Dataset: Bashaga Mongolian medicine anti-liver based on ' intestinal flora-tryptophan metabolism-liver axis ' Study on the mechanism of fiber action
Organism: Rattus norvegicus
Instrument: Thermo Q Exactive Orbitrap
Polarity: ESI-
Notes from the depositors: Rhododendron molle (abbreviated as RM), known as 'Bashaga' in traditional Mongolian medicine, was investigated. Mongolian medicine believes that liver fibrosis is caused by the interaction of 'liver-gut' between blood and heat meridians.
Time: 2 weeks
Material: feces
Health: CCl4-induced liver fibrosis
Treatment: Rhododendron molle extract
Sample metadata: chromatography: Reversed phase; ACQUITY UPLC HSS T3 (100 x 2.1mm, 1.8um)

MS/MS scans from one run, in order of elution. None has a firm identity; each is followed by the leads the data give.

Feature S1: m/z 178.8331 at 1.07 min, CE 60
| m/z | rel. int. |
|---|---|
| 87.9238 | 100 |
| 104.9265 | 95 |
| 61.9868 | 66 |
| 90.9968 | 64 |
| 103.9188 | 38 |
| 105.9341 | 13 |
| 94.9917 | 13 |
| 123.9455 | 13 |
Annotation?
Likely inorganic or metal-containing ion. Estimated probability 0.80. The spectrum may be mixed.

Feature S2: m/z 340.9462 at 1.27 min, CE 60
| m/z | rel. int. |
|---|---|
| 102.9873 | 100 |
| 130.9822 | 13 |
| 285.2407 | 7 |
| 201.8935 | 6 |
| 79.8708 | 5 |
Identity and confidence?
Likely inorganic or metal-containing ion. Estimated probability 0.65.

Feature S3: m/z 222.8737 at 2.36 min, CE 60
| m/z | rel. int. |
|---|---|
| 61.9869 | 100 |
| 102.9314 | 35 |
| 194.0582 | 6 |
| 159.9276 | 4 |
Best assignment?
Likely inorganic or metal-containing ion. Estimated probability 0.65. The spectrum may be mixed.

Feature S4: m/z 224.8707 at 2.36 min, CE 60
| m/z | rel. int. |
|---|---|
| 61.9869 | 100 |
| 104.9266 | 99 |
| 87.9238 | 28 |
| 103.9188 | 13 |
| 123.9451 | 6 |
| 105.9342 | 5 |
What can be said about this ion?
Likely inorganic or metal-containing ion. Estimated probability 0.80. The spectrum may be mixed.

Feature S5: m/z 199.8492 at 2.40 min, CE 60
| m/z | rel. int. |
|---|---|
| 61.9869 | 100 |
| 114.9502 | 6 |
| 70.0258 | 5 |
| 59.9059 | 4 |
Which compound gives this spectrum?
Likely inorganic or metal-containing ion. Estimated probability 0.65. The spectrum may be mixed.

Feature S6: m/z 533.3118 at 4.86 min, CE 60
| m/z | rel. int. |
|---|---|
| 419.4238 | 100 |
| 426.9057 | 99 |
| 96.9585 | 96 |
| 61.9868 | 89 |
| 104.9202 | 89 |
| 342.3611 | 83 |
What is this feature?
Tentative composition C30H45O8-. This ion alone may not settle the call. Some main peaks are unassigned, so the spectrum may be mixed.

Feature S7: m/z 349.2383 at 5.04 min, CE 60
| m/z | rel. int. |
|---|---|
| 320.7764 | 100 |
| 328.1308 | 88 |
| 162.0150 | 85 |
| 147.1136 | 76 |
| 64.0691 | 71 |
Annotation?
Tentative composition C21H33O4-. Some main peaks are unassigned, so the spectrum may be mixed.

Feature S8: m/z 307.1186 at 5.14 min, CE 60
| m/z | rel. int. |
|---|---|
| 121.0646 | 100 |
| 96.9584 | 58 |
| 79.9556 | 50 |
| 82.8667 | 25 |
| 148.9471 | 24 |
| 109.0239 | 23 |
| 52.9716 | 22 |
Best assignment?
Tentative composition C16H19O6-. Some main peaks are unassigned, so the spectrum may be mixed.

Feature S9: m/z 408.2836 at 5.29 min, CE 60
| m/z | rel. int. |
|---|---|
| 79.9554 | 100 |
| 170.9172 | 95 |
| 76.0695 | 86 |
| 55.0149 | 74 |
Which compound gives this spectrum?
Tentative composition C24H39O5-. What was isolated is the M+1 isotope of that ion.

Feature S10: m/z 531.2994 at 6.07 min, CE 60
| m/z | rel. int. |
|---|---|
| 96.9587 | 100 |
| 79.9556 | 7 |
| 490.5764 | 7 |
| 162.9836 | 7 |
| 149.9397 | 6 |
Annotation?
Tentative composition C27H47O8S-.

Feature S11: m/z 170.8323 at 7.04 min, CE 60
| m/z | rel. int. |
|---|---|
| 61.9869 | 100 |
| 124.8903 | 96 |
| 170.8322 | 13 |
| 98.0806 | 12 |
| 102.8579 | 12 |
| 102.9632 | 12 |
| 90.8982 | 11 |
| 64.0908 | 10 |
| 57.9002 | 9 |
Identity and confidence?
Likely inorganic or metal-containing ion. Estimated probability 0.65.

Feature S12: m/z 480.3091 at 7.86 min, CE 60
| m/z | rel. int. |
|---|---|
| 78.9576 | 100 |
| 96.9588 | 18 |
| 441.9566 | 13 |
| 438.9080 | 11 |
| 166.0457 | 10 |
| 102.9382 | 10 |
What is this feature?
Tentative composition C23H47NO7P-.

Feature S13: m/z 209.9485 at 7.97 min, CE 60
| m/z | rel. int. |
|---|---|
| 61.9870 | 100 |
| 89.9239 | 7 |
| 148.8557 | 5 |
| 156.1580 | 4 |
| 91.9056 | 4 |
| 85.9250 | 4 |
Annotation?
Likely inorganic or metal-containing ion. Estimated probability 0.65.

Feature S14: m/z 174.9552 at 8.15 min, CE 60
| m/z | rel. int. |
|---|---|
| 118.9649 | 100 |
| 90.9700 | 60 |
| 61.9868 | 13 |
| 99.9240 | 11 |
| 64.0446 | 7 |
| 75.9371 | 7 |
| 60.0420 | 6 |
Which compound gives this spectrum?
Likely inorganic or metal-containing ion. Estimated probability 0.80.

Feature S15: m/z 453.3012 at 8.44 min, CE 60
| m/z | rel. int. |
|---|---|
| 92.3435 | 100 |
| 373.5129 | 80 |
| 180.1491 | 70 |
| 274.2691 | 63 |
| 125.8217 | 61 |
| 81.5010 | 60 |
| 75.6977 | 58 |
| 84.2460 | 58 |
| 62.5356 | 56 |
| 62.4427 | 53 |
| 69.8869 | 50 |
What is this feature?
Tentative composition C29H41O4-. Some main peaks are unassigned, so the spectrum may be mixed.

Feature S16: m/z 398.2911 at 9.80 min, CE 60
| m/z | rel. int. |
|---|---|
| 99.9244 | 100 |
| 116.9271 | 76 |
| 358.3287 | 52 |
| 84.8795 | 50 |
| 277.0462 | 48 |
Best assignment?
Tentative composition C22H40NO5-. Some main peaks are unassigned, so the spectrum may be mixed.

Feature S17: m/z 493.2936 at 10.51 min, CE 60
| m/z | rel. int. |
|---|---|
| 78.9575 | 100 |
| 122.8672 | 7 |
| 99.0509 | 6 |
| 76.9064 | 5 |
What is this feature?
Tentative composition C24H46O8P-. Some main peaks are unassigned, so the spectrum may be mixed.

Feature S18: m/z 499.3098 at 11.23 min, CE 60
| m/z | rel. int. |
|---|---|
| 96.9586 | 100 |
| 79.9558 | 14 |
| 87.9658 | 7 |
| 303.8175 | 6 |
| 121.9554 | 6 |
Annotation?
The ion is C27H47O6S-. A better scan would help confirm this.

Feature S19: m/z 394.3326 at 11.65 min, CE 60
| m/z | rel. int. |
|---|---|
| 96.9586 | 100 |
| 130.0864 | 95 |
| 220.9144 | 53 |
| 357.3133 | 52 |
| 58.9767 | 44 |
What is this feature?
Tentative composition C24H44NO3-. Some main peaks are unassigned, so the spectrum may be mixed.

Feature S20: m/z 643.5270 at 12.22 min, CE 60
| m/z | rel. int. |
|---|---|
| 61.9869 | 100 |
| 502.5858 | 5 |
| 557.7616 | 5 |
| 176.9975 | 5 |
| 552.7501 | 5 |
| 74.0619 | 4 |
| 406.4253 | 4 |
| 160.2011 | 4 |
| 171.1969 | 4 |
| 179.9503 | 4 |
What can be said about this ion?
Likely inorganic or metal-containing ion. Estimated probability 0.65.

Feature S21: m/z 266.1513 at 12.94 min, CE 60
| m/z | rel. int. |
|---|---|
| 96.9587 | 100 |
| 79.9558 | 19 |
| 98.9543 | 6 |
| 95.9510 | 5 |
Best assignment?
Likely inorganic or metal-containing ion. Estimated probability 0.80.
